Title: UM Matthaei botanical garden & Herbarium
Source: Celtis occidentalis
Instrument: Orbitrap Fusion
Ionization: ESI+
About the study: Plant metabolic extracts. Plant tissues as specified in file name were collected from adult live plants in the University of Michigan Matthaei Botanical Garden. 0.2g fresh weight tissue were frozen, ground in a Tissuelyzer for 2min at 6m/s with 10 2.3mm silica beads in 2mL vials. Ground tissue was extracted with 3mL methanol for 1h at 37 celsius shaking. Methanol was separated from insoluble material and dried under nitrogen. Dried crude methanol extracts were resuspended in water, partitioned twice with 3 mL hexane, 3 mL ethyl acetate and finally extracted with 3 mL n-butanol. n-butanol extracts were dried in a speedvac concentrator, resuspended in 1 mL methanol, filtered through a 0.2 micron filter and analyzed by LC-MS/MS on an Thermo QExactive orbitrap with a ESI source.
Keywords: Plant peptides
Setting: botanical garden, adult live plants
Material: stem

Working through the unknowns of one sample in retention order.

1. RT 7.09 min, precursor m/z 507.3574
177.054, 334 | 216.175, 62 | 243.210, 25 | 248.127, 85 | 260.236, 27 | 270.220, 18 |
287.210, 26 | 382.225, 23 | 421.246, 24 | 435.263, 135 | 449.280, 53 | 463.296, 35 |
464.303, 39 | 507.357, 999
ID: Ranked ion formulas (unconfirmed): C32H47N2O3+ 0.27.

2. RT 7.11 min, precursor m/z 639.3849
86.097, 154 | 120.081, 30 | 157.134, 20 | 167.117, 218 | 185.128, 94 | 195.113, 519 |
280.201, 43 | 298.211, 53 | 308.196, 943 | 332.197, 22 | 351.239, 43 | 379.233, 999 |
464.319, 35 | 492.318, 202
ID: Best ion formula, uncertain: C34H51N6O6+. Likely class: Carboxylic acids and derivatives. Estimated probability 0.82.

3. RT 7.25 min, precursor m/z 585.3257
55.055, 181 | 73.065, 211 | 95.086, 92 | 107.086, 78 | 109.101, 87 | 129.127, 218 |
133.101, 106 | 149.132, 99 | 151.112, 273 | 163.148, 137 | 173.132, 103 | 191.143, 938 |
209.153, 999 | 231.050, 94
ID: Low-mass fragments fit 163.148 C12H19+, 73.065 C4H9O+, 55.055 C4H7+. Ranked ion formulas (unconfirmed): C30H49O11+ 0.58. If right, neutral C30H48O11, [M+H]+.

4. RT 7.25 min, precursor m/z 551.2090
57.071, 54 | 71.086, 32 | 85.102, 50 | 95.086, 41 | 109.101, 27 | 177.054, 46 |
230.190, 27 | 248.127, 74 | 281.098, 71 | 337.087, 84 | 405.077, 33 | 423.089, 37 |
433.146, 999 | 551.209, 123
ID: Best ion formula, uncertain: C25H36NaO12+. Estimated probability 0.58.

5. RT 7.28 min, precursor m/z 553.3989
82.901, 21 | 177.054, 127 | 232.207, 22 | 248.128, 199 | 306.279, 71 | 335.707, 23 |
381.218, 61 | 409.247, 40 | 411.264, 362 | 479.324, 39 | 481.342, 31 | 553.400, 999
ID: Best ion formula, uncertain: C34H53N2O4+. Estimated probability 0.66.

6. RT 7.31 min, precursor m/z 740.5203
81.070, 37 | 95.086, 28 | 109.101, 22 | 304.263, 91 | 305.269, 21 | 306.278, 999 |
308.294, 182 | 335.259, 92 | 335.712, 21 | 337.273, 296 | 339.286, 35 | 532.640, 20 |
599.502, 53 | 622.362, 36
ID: Tentatively LNAPE 18:2/N-18:2, CCCCCC=CCC=CCCCCCCCC(=O)NCCOP(=O)(O)OCC(O)COC(=O)CCCCCCCC=CCC=CCCCCC or a related isomer (C41H74NO8P, [M+H]+). Likely class: Glycerophospholipids. Estimated probability 0.55.
Candidates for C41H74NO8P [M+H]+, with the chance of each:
LNAPE 18:2/N-18:2, CCCCCC=CCC=CCCCCCCCC(=O)NCCOP(=O)(O)OCC(O)COC(=O)CCCCCCCC=CCC=CCCCCC 55%
something else 45%

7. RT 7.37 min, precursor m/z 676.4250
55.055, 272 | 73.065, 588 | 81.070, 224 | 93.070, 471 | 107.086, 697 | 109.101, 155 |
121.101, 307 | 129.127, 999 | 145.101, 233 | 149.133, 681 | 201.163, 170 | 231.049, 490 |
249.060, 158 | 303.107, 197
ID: Low-mass fragments fit 149.133 C11H17+, 107.086 C8H11+, 73.065 C4H9O+. Ranked ion formulas (unconfirmed): C34H62NO12+ 0.22.

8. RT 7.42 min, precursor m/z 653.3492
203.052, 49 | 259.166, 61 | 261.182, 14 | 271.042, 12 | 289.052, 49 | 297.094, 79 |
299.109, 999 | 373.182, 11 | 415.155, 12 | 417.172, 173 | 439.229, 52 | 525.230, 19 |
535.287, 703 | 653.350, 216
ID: Ranked ion formulas (unconfirmed): C32H54NaO12+ 0.08.

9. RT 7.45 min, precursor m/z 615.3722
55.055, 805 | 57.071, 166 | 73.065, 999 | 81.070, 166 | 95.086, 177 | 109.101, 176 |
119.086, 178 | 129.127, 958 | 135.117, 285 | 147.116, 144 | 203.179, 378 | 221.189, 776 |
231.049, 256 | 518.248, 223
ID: Low-mass fragments fit 135.117 C10H15+, 73.065 C4H9O+, 55.055 C4H7+. Ranked ion formulas (unconfirmed): C32H55O11+ 0.22.

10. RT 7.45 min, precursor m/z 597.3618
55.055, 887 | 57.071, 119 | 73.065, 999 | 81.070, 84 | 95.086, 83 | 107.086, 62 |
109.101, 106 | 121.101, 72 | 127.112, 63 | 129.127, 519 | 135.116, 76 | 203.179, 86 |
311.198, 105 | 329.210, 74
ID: Low-mass fragments fit 73.065 C4H9O+, 57.071 C4H9+, 55.055 C4H7+. Ranked ion formulas (unconfirmed): C32H53O10+ 0.36.
